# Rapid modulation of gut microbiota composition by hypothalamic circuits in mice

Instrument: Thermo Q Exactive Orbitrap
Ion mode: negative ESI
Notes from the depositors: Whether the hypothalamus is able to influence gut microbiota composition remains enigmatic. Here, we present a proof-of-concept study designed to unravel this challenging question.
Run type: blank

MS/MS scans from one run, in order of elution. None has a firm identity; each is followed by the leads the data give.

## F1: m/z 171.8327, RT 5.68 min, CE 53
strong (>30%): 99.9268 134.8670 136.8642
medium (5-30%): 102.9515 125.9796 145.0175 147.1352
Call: Reads as inorganic or metal-containing ion.

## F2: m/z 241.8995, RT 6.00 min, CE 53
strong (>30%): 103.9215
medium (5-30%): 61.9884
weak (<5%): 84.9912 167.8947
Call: Reads as inorganic or metal-containing ion. This scan alone may not settle the call.

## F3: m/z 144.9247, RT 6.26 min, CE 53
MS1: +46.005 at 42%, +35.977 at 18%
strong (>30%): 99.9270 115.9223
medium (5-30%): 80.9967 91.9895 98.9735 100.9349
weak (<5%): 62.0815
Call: Reads as inorganic or metal-containing ion.

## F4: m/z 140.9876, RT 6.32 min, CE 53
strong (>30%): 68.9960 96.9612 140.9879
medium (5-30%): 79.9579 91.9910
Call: Reads as inorganic or metal-containing ion.

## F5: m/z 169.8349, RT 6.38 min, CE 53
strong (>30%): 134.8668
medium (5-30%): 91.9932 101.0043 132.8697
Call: Reads as inorganic or metal-containing ion.

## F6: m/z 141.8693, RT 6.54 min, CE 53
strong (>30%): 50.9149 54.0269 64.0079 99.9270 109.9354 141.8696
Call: Reads as inorganic or metal-containing ion.

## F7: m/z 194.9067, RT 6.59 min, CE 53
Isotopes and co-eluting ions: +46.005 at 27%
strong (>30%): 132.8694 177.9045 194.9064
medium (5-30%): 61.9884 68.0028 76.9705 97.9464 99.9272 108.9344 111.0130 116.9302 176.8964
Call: Reads as inorganic or metal-containing ion.

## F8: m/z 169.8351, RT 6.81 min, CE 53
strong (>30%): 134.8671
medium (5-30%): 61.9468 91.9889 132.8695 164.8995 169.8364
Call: Reads as inorganic or metal-containing ion.

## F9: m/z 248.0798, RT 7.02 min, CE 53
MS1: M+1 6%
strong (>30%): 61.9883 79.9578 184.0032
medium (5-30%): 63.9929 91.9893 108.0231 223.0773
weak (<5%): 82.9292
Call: Reads as multiply charged ion. This ion alone may not settle the call.

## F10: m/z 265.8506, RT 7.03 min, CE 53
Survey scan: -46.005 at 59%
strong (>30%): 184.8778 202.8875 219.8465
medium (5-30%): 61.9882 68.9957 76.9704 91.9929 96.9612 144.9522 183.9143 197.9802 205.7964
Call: Reads as inorganic or metal-containing ion.

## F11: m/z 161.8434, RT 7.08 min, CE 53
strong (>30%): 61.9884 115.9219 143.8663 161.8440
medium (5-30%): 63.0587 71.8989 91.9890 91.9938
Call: Reads as inorganic or metal-containing ion. The spectrum may be mixed.

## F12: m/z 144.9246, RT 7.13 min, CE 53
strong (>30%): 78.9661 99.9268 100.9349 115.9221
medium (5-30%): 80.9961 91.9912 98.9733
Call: Reads as inorganic or metal-containing ion. The spectrum may be mixed.

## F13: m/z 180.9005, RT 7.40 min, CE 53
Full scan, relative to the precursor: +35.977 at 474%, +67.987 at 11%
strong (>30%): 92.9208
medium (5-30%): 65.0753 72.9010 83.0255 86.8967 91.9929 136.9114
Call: Reads as inorganic or metal-containing ion.

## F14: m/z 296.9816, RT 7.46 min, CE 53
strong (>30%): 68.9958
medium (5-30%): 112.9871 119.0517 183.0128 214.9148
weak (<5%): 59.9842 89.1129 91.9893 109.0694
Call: Ion formula probably C5H4F6NaO6-. This ion alone may not settle the call.

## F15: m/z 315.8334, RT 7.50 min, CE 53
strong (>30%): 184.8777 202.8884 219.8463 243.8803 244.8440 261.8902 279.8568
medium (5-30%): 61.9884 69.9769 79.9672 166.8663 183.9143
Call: Reads as inorganic or metal-containing ion.
